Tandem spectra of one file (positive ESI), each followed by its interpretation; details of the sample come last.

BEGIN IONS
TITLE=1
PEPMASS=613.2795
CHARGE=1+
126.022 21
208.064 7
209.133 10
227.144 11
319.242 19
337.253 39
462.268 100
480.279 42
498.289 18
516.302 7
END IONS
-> The ion is C26H49N2O10S2+. Retention 176 s.

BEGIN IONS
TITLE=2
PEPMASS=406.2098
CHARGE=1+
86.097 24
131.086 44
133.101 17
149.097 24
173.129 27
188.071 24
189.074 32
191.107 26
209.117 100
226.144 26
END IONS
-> Fragments with one fitting formula: 173.129 C8H17N2O2+, 149.097 C10H13O+, 133.101 C10H13+, 131.086 C10H11+, 86.097 C5H12N+. Retention 131 s.

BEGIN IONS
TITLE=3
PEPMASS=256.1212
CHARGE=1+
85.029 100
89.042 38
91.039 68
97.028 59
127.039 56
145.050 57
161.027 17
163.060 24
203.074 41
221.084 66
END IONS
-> [M+NH4]+ of C9H18O5S; best candidate, uncertain: IPTG, CC(C)SC1OC(CO)C(O)C(O)C1O. Confidence 0.59. Retention 74 s.
Structure candidates for C9H18O5S [M+NH4]+, most likely first: IPTG, CC(C)SC1OC(CO)C(O)C(O)C1O, p=0.59; 2-(hydroxymethyl)-6-propylsulfanyloxane-3,4,5-triol, CCCSC1OC(CO)C(O)C(O)C1O, p=0.11; CC(C)SC1OC(C(O)CO)C(O)C1O, p=0.04; CCCSC1OC(C(O)CO)C(O)C1O, p=0.03; something else, p=0.23
Assigned peaks: 85.029 C4H5O2+; 89.042 C4H9S+; 91.039 C3H7O3+; 97.028 C5H5O2+; 127.039 C6H7O3+; 145.050 C6H9O4+; 161.027 C6H9O3S+ loss of C3H13NO2; 163.060 C6H11O5+ loss of C3H11NS; 203.074 C9H15O3S+ loss of 2 H2O + NH3; 221.084 C9H17O4S+ loss of H2O + NH3

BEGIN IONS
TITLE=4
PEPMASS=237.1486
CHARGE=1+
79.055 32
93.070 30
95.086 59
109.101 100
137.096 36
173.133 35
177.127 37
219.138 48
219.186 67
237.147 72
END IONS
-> Mass differences fit H2O to 219.138, C2H4O2 to 177.127, CH2O2 + H2O to 173.133. Fragments with one fitting formula: 173.133 C13H17+, 137.096 C9H13O+, 109.101 C8H13+, 95.086 C7H11+, 93.070 C7H9+, 79.055 C6H7+. Retention 150 s.

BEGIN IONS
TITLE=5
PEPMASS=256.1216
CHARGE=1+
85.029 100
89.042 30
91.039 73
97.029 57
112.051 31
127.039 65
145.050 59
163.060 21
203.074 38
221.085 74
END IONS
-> [M+NH4]+ of C9H18O5S; best candidate, uncertain: IPTG, CC(C)SC1OC(CO)C(O)C(O)C1O. Class: Organooxygen compounds. Confidence 0.59. Retention 90 s.
Structure candidates for C9H18O5S [M+NH4]+, most likely first: IPTG, CC(C)SC1OC(CO)C(O)C(O)C1O, p=0.59; 2-(hydroxymethyl)-6-propylsulfanyloxane-3,4,5-triol, CCCSC1OC(CO)C(O)C(O)C1O, p=0.11; CC(C)SC1OC(C(O)CO)C(O)C1O, p=0.04; CCCSC1OC(C(O)CO)C(O)C1O, p=0.03; something else, p=0.23
Assigned peaks: 85.029 C4H5O2+; 89.042 C4H9S+; 91.039 C3H7O3+; 97.029 C5H5O2+; 127.039 C6H7O3+; 145.050 C6H9O4+; 163.060 C6H11O5+ loss of C3H11NS; 203.074 C9H15O3S+ loss of 2 H2O + NH3; 221.085 C9H17O4S+ loss of H2O + NH3

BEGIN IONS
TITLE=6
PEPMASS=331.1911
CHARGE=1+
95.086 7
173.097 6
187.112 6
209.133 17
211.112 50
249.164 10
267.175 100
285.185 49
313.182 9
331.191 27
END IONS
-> [M+H]+ of C20H26O4; a weak lead is 15-Hydroxy-7-oxodehydroabietic acid, CC(C)(O)c1ccc2c(c1)C(=O)CC1C(C)(C(=O)O)CCCC21C or something close to it. Class: Prenol lipids. Confidence 0.66. Retention 180 s.
Structure candidates for C20H26O4 [M+H]+, most likely first: 15-Hydroxy-7-oxodehydroabietic acid, CC(C)(O)c1ccc2c(c1)C(=O)CC1C(C)(C(=O)O)CCCC21C, p=0.24; C=C(CO)c1ccc2c(c1)C(O)CC1C(C)(C(=O)O)CCCC21C, p=0.12; something else, p=0.64
Assigned peaks: 95.086 C7H11+; 173.097 C12H13O+; 187.112 C13H15O+; 209.133 C16H17+; 211.112 C15H15O+; 249.164 C19H21+ loss of CH6O4; 267.175 C19H23O+ loss of CH2O2 + H2O; 285.185 C19H25O2+ loss of CH2O2; 331.191 C20H27O4+ precursor

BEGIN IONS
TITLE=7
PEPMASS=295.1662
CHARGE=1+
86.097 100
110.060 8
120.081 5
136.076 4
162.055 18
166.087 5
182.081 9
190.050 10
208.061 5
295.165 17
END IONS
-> [M+H]+ of C15H22N2O4; a weak lead is H-Leu-Tyr-OH, CC(C)CC(N)C(=O)NC(Cc1ccc(O)cc1)C(=O)O or something close to it. Class: Carboxylic acids and derivatives. Confidence 0.53. Retention 120 s.
Structure candidates for C15H22N2O4 [M+H]+, most likely first: H-Leu-Tyr-OH, CC(C)CC(N)C(=O)NC(Cc1ccc(O)cc1)C(=O)O, p=0.53; Ile-Tyr, CCC(C)C(N)C(=O)NC(Cc1ccc(O)cc1)C(=O)O, p=0.11; something else, p=0.36
Assigned peaks: 86.097 C5H12N+; 110.060 C6H8NO+; 120.081 C8H10N+; 136.076 C8H10NO+; 162.055 C9H8NO2+; 166.087 C9H12NO2+; 182.081 C9H12NO3+; 208.061 C10H10NO4+ loss of C5H13N; 295.165 C15H23N2O4+ precursor

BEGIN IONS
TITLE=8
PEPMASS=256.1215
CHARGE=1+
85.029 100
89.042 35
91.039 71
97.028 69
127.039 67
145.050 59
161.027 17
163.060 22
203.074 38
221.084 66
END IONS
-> [M+NH4]+ of C9H18O5S; best candidate, uncertain: IPTG, CC(C)SC1OC(CO)C(O)C(O)C1O. Class: Organooxygen compounds. Confidence 0.59. Retention 84 s.
Structure candidates for C9H18O5S [M+NH4]+, most likely first: IPTG, CC(C)SC1OC(CO)C(O)C(O)C1O, p=0.59; 2-(hydroxymethyl)-6-propylsulfanyloxane-3,4,5-triol, CCCSC1OC(CO)C(O)C(O)C1O, p=0.11; CC(C)SC1OC(C(O)CO)C(O)C1O, p=0.04; CCCSC1OC(C(O)CO)C(O)C1O, p=0.03; something else, p=0.23
Assigned peaks: 85.029 C4H5O2+; 89.042 C4H9S+; 91.039 C3H7O3+; 97.028 C5H5O2+; 127.039 C6H7O3+; 145.050 C6H9O4+; 161.027 C6H9O3S+ loss of C3H13NO2; 163.060 C6H11O5+ loss of C3H11NS; 203.074 C9H15O3S+ loss of 2 H2O + NH3; 221.084 C9H17O4S+ loss of H2O + NH3

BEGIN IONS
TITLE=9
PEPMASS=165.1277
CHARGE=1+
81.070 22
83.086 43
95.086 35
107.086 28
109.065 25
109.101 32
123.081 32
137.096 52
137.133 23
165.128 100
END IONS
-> The ion is C11H17O+. A better scan would help confirm this. Confidence 0.98. Retention 152 s.
Assigned peaks: 81.070 C6H9+ loss of C5H8O; 83.086 C6H11+ loss of C5H6O; 95.086 C7H11+ loss of C4H6O; 107.086 C8H11+ loss of C3H6O; 109.065 C7H9O+ loss of C4H8; 109.101 C8H13+ loss of C3H4O; 123.081 C8H11O+ loss of C3H6; 137.096 C9H13O+ loss of C2H4; 137.133 C10H17+ loss of CO; 165.128 C11H17O+ precursor

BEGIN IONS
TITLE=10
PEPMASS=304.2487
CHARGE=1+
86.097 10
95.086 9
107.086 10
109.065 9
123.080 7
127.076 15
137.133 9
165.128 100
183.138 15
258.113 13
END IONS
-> Fragments with one fitting formula: 95.086 C7H11+, 86.097 C5H12N+. Candidate ion formulas, none certain: C16H34NO4+ (76% of fragment height). Retention 153 s.

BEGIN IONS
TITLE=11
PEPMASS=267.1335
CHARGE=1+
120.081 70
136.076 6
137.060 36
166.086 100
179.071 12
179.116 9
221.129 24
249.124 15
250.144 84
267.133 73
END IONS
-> Likely H-Thr-Phe-OH, CC(O)C(N)C(=O)NC(Cc1ccccc1)C(=O)O or a close isomer (C13H18N2O4, [M+H]+). Confidence 0.74. Retention 112 s.
Structure candidates for C13H18N2O4 [M+H]+, most likely first: H-Thr-Phe-OH, CC(O)C(N)C(=O)NC(Cc1ccccc1)C(=O)O, p=0.48; something else, p=0.52
Assigned peaks: 120.081 C8H10N+; 136.076 C8H10NO+; 137.060 C8H9O2+; 166.086 C9H12NO2+; 179.071 C10H11O3+ loss of C3H8N2O; 221.129 C12H17N2O2+ loss of CH2O2; 249.124 C13H17N2O3+ loss of H2O; 267.133 C13H19N2O4+ precursor

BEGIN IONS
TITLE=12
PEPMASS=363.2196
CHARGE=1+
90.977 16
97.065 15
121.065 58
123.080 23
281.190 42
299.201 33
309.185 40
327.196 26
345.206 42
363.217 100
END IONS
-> Fragments with one fitting formula: 123.080 C8H11O+, 121.065 C8H9O+, 97.065 C6H9O+. Retention 204 s.

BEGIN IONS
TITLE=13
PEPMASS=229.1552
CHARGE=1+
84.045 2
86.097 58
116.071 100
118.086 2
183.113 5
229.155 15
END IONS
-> [M+H]+ of C11H20N2O3; a weak lead is H-Ile-Pro-OH, CCC(C)C(N)C(=O)N1CCCC1C(=O)O or something close to it. Class: Carboxylic acids and derivatives. Confidence 0.51. Retention 101 s.
Structure candidates for C11H20N2O3 [M+H]+, most likely first: H-Ile-Pro-OH, CCC(C)C(N)C(=O)N1CCCC1C(=O)O, p=0.18; Leucylproline, CC(C)CC(N)C(=O)N1CCCC1C(=O)O, p=0.14; something else, p=0.68
Assigned peaks: 86.097 C5H12N+; 116.071 C5H10NO2+; 183.113 C9H15N2O2+ loss of C2H6O; 229.155 C11H21N2O3+ precursor

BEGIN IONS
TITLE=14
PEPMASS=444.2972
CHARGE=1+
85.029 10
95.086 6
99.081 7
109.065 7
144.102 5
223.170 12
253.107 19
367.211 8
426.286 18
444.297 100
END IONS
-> Best ion formula, uncertain: C23H42NO7+. Confidence 0.59. Retention 174 s.
Assigned peaks: 85.029 C4H5O2+; 95.086 C7H11+; 99.081 C6H11O+; 109.065 C7H9O+; 144.102 C7H14NO2+; 223.170 C14H23O2+; 367.211 C20H31O6+ loss of C3H11NO; 426.286 C23H40NO6+ loss of H2O; 444.297 C23H42NO7+ precursor

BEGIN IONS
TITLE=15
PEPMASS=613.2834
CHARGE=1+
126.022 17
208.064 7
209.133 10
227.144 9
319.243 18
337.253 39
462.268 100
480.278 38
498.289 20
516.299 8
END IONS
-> The ion is C26H49N2O10S2+. Retention 175 s.

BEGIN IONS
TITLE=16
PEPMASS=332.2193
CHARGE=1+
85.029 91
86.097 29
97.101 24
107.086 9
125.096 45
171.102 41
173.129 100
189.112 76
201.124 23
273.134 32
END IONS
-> Best ion formula, uncertain: C15H30N3O5+. A better scan would help confirm this. Confidence 0.73. Retention 132 s.
Structure candidates for C15H29N3O5 [M+H]+, most likely first: Ser-Ile-Ile, CCC(C)C(NC(=O)C(NC(=O)C(N)CO)C(C)CC)C(=O)O, p=0.10; Ser-Ile-Leu, CCC(C)C(NC(=O)C(N)CO)C(=O)NC(CC(C)C)C(=O)O, p=0.07; Ser-Leu-Leu, CC(C)CC(NC(=O)C(CC(C)C)NC(=O)C(N)CO)C(=O)O, p=0.03; something else, p=0.80
Assigned peaks: 85.029 C4H5O2+; 86.097 C5H12N+; 97.101 C7H13+; 107.086 C8H11+; 125.096 C8H13O+; 171.102 C9H15O3+; 173.129 C8H17N2O2+; 189.112 C9H17O4+; 201.124 C9H17N2O3+

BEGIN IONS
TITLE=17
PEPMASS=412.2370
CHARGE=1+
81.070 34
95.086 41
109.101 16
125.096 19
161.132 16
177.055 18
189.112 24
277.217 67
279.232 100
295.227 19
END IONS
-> Best ion formula, uncertain: C18H38NO7S+. Confidence 0.72. Retention 179 s.
Assigned peaks: 81.070 C6H9+; 95.086 C7H11+; 109.101 C8H13+; 125.096 C8H13O+; 161.132 C12H17+; 177.055 C10H9O3+; 189.112 C9H17O4+

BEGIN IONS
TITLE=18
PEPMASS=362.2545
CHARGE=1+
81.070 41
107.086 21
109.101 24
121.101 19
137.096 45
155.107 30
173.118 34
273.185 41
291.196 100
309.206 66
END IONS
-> [M+NH4]+ of C18H32O6; a weak lead is delta14-9-PhytoF, CCC(O)C=CC(O)C1CC(O)C(CCCCCCCC(=O)O)O1 or something close to it. Confidence 0.59. Retention 161 s.
Structure candidates for C18H32O6 [M+NH4]+, most likely first: delta14-10-PhytoF, CCC(O)C=CC1OC(C(O)CCCCCCCC(=O)O)CC1O, p=0.13; delta14-9-PhytoF, CCC(O)C=CC(O)C1CC(O)C(CCCCCCCC(=O)O)O1, p=0.09; delta10-13-PhytoF, CCC1OC(C(O)C=CC(O)CCCCCCCC(=O)O)CC1O, p=0.04; FA 18:2+4O, CCC(O)C1CC(O)C(C=CC(O)CCCCCCCC(=O)O)O1, p=0.04; something else, p=0.70
Assigned peaks: 81.070 C6H9+; 107.086 C8H11+; 109.101 C8H13+; 121.101 C9H13+; 137.096 C9H13O+; 155.107 C9H15O2+; 173.118 C9H17O3+; 273.185 C18H25O2+ loss of H11NO4; 291.196 C18H27O3+ loss of H9NO3; 309.206 C18H29O4+ loss of 2 H2O + NH3

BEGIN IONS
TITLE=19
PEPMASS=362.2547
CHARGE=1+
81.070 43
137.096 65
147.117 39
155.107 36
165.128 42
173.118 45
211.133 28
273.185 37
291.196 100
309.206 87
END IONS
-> [M+NH4]+ of C18H32O6; a weak lead is delta14-9-PhytoF, CCC(O)C=CC(O)C1CC(O)C(CCCCCCCC(=O)O)O1 or something close to it. Confidence 0.59. Retention 155 s.
Structure candidates for C18H32O6 [M+NH4]+, most likely first: delta14-10-PhytoF, CCC(O)C=CC1OC(C(O)CCCCCCCC(=O)O)CC1O, p=0.13; delta14-9-PhytoF, CCC(O)C=CC(O)C1CC(O)C(CCCCCCCC(=O)O)O1, p=0.09; delta10-13-PhytoF, CCC1OC(C(O)C=CC(O)CCCCCCCC(=O)O)CC1O, p=0.04; FA 18:2+4O, CCC(O)C1CC(O)C(C=CC(O)CCCCCCCC(=O)O)O1, p=0.04; something else, p=0.70
Assigned peaks: 81.070 C6H9+; 137.096 C9H13O+; 147.117 C11H15+; 155.107 C9H15O2+; 165.128 C11H17O+; 173.118 C9H17O3+; 273.185 C18H25O2+ loss of H11NO4; 291.196 C18H27O3+ loss of H9NO3; 309.206 C18H29O4+ loss of 2 H2O + NH3

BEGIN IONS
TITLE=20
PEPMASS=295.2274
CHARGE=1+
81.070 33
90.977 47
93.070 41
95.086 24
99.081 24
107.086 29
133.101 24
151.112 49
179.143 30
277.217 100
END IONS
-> Likely formula C18H30O3 ([M+H]+, ion C18H31O3+). Confidence 0.87. Retention 383 s.
Assigned peaks: 81.070 C6H9+; 93.070 C7H9+; 95.086 C7H11+; 99.081 C6H11O+; 107.086 C8H11+; 133.101 C10H13+; 151.112 C10H15O+; 179.143 C12H19O+; 277.217 C18H29O2+ loss of H2O

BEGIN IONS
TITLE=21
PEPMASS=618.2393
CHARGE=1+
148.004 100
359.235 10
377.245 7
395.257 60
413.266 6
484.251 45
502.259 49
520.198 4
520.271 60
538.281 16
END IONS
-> [M+Na]+ of C26H45NO10S2; a weak lead is 3-Sulfocholyltaurine, CC(CCC(=O)NCCS(=O)(=O)O)C1CCC2C3C(O)CC4CC(OS(=O)(=O)O)CCC4(C)C3CC(O)C12C or something close to it. Confidence 0.52. Retention 169 s.
Structure candidates for C26H45NO10S2 [M+Na]+, most likely first: 3-Sulfocholyltaurine, CC(CCC(=O)NCCS(=O)(=O)O)C1CCC2C3C(O)CC4CC(OS(=O)(=O)O)CCC4(C)C3CC(O)C12C, p=0.14; CC(CCC(=O)NCCS(=O)(=O)O)C1CCC2C3C(OS(=O)(=O)O)CC4CC(O)CCC4(C)C3CC(O)C12C, p=0.09; CC(CCC(=O)NCCS(=O)(=O)O)C1CCC2C3C(OS(=O)(=O)O)C(O)C4CC(O)CCC4(C)C3CCC12C, p=0.07; something else, p=0.70
Assigned peaks: 413.266 C24H38NaO4+; 484.251 C22H39NNaO9+; 520.271 C26H43NNaO6S+ loss of H2O4S; 538.281 C26H45NNaO7S+ loss of SO3

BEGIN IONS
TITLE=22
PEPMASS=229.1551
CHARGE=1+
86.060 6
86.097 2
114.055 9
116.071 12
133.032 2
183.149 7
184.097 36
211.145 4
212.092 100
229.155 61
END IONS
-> Likely formula C11H20N2O3 ([M+H]+, ion C11H21N2O3+). Retention 73 s.

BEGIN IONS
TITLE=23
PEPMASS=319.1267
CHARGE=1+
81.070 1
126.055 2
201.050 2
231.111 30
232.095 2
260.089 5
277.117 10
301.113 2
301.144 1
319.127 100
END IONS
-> Best ion formula, uncertain: C14H20N2NaO5+. Confidence 0.53. Retention 153 s.
Assigned peaks: 81.070 C6H9+; 126.055 C6H8NO2+; 201.050 C7H9N2O5+; 231.111 C11H16N2NaO2+ loss of C3H4O3; 232.095 C11H15NNaO3+ loss of C3H5NO2; 260.089 C12H15NNaO4+ loss of C2H5NO; 277.117 C12H18N2NaO4+ loss of C2H2O; 319.127 C14H20N2NaO5+ precursor

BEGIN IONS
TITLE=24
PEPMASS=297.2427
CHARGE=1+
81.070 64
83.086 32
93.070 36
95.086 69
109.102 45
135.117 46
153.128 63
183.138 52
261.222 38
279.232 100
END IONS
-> Probably FA 18:2;O, C18H32O3, as [M+H]+. Confidence 0.85. Retention 405 s.
Assigned peaks: 81.070 C6H9+; 83.086 C6H11+; 93.070 C7H9+; 95.086 C7H11+; 109.102 C8H13+; 135.117 C10H15+; 153.128 C10H17O+; 183.138 C11H19O2+; 261.222 C18H29O+ loss of 2 H2O; 279.232 C18H31O2+ loss of H2O

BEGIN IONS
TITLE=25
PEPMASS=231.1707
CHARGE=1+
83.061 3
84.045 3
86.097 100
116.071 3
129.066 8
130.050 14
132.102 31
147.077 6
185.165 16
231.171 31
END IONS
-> Likely formula C11H22N2O3 ([M+H]+, ion C11H23N2O3+). Class: Carboxylic acids and derivatives. Confidence 0.96. Retention 89 s.
Structure candidates for C11H22N2O3 [M+H]+, most likely first: CCCCNCC(=O)NC(C(=O)O)C(C)C, p=0.30; Leucylvaline, CC(C)CC(N)C(=O)NC(C(=O)O)C(C)C, p=0.12; H-Ile-Val-OH, CCC(C)C(N)C(=O)NC(C(=O)O)C(C)C, p=0.07; Valylleucine, CC(C)CC(NC(=O)C(N)C(C)C)C(=O)O, p=0.04; something else, p=0.47
Assigned peaks: 86.097 C5H12N+; 129.066 C5H9N2O2+; 130.050 C5H8NO3+; 132.102 C6H14NO2+ loss of C5H9NO; 147.077 C5H11N2O3+ loss of C6H12; 185.165 C10H21N2O+ loss of CH2O2; 231.171 C11H23N2O3+ precursor

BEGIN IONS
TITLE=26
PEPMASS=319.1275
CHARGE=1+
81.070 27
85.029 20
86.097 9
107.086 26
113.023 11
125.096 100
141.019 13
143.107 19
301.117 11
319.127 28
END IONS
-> Best ion formula, uncertain: C14H20N2NaO5+. This ion alone may not settle the call. Confidence 0.63. Retention 133 s.
Assigned peaks: 81.070 C6H9+; 85.029 C4H5O2+; 86.097 C5H12N+; 107.086 C8H11+; 113.023 C5H5O3+; 125.096 C8H13O+; 141.019 C6H5O4+; 143.107 C8H15O2+; 301.117 C14H18N2NaO4+ loss of H2O; 319.127 C14H20N2NaO5+ precursor

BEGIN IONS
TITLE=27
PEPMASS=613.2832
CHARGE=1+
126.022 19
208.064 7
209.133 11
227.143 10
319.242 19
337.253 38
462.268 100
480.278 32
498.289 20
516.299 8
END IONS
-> The ion is C26H49N2O10S2+. Retention 170 s.

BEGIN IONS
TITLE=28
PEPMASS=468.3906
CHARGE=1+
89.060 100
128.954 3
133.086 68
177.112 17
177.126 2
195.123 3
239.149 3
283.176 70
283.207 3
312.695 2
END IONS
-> Likely formula C24H50O7 ([M+NH4]+, ion C24H54NO7+). Class: Organooxygen compounds. Confidence 0.84. Retention 406 s.
Structure candidates for C24H50O7 [M+NH4]+, most likely first: Hexaethylene glycol monododecyl ether, CCCCCCCCCCCCOCCOCCOCCOCCOCCOCCO, p=0.38; CCCCCCCCCCC(C)OCCOCCOCCOCCOCCOCCO (in silico), p=0.05; something else, p=0.57
Assigned peaks: 283.176 C12H27O7+

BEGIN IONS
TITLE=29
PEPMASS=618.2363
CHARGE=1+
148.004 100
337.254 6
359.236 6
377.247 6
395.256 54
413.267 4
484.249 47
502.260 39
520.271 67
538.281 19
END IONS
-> [M+Na]+ of C26H45NO10S2; a weak lead is 3-Sulfocholyltaurine, CC(CCC(=O)NCCS(=O)(=O)O)C1CCC2C3C(O)CC4CC(OS(=O)(=O)O)CCC4(C)C3CC(O)C12C or something close to it. Class: Steroids and steroid derivatives. Confidence 0.52. Retention 170 s.
Structure candidates for C26H45NO10S2 [M+Na]+, most likely first: 3-Sulfocholyltaurine, CC(CCC(=O)NCCS(=O)(=O)O)C1CCC2C3C(O)CC4CC(OS(=O)(=O)O)CCC4(C)C3CC(O)C12C, p=0.14; CC(CCC(=O)NCCS(=O)(=O)O)C1CCC2C3C(OS(=O)(=O)O)CC4CC(O)CCC4(C)C3CC(O)C12C, p=0.09; CC(CCC(=O)NCCS(=O)(=O)O)C1CCC2C3C(OS(=O)(=O)O)C(O)C4CC(O)CCC4(C)C3CCC12C, p=0.07; something else, p=0.70
Assigned peaks: 413.267 C24H38NaO4+; 502.260 C25H42O8S+•; 520.271 C26H43NNaO6S+ loss of H2O4S; 538.281 C26H45NNaO7S+ loss of SO3

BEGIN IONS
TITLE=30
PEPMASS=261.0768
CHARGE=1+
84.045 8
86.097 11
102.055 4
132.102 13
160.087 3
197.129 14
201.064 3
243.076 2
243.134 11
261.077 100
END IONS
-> Fragments with one fitting formula: 132.102 C6H14NO2+, 102.055 C4H8NO2+, 86.097 C5H12N+, 84.045 C4H6NO+. Retention 77 s.

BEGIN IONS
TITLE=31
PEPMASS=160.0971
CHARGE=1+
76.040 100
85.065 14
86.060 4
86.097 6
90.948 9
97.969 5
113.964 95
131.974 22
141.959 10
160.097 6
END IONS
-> Likely formula C7H13NO3 ([M+H]+, ion C7H14NO3+). Some main peaks are unassigned, so the spectrum may be mixed. Retention 98 s.

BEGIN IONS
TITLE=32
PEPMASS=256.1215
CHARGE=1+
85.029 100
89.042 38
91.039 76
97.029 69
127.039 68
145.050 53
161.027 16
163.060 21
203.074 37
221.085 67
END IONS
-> [M+NH4]+ of C9H18O5S; best candidate, uncertain: IPTG, CC(C)SC1OC(CO)C(O)C(O)C1O. Confidence 0.59. Retention 79 s.
Structure candidates for C9H18O5S [M+NH4]+, most likely first: IPTG, CC(C)SC1OC(CO)C(O)C(O)C1O, p=0.59; 2-(hydroxymethyl)-6-propylsulfanyloxane-3,4,5-triol, CCCSC1OC(CO)C(O)C(O)C1O, p=0.11; CC(C)SC1OC(C(O)CO)C(O)C1O, p=0.04; CCCSC1OC(C(O)CO)C(O)C1O, p=0.03; something else, p=0.23
Assigned peaks: 85.029 C4H5O2+; 89.042 C4H9S+; 91.039 C3H7O3+; 97.029 C5H5O2+; 127.039 C6H7O3+; 145.050 C6H9O4+; 161.027 C6H9O3S+ loss of C3H13NO2; 163.060 C6H11O5+ loss of C3H11NS; 203.074 C9H15O3S+ loss of 2 H2O + NH3; 221.085 C9H17O4S+ loss of H2O + NH3

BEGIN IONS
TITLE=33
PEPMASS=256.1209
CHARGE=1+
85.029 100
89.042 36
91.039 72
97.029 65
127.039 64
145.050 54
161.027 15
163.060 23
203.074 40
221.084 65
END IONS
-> [M+NH4]+ of C9H18O5S; best candidate, uncertain: IPTG, CC(C)SC1OC(CO)C(O)C(O)C1O. Class: Organooxygen compounds. Confidence 0.59. Retention 69 s.
Structure candidates for C9H18O5S [M+NH4]+, most likely first: IPTG, CC(C)SC1OC(CO)C(O)C(O)C1O, p=0.59; 2-(hydroxymethyl)-6-propylsulfanyloxane-3,4,5-triol, CCCSC1OC(CO)C(O)C(O)C1O, p=0.11; CC(C)SC1OC(C(O)CO)C(O)C1O, p=0.04; CCCSC1OC(C(O)CO)C(O)C1O, p=0.03; something else, p=0.23
Assigned peaks: 85.029 C4H5O2+; 89.042 C4H9S+; 91.039 C3H7O3+; 97.029 C5H5O2+; 127.039 C6H7O3+; 145.050 C6H9O4+; 161.027 C6H9O3S+ loss of C3H13NO2; 163.060 C6H11O5+ loss of C3H11NS; 203.074 C9H15O3S+ loss of 2 H2O + NH3; 221.084 C9H17O4S+ loss of H2O + NH3

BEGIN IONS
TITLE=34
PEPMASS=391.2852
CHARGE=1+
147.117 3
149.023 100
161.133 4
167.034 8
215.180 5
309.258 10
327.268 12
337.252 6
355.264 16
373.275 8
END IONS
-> [M+H]+ of C24H38O4; best candidate, uncertain: 12-Ketolithocholic acid, CC(CCC(=O)O)C1CCC2C3CCC4CC(O)CCC4(C)C3CC(=O)C12C. Confidence 0.56. Retention 285 s.
Structure candidates for C24H38O4 [M+H]+, most likely first: 12-Ketolithocholic acid, CC(CCC(=O)O)C1CCC2C3CCC4CC(O)CCC4(C)C3CC(=O)C12C, p=0.56; 7beta-Hydroxy-12-oxo-5beta-cholan-24-oic Acid, CC(CCC(=O)O)C1CCC2C3C(O)CC4CCCCC4(C)C3CC(=O)C12C, p=0.10; something else, p=0.34
Assigned peaks: 149.023 C8H5O3+; 167.034 C8H7O4+; 215.180 C16H23+; 309.258 C23H33+ loss of CH6O4; 327.268 C23H35O+ loss of CH2O2 + H2O; 337.252 C24H33O+ loss of 3 H2O; 355.264 C24H35O2+ loss of 2 H2O; 373.275 C24H37O3+ loss of H2O

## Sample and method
Sample origin: Mus musculus
Mass spectrometer: Q Exactive
Preparation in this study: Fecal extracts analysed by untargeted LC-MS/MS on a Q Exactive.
Material: feces
Treatment: BSH active (BSH+)
Medium: normal chow diet
Data set: BSH diet mouse fecal QE
Keywords: bile, bile salt hydrolase, diet, fecal
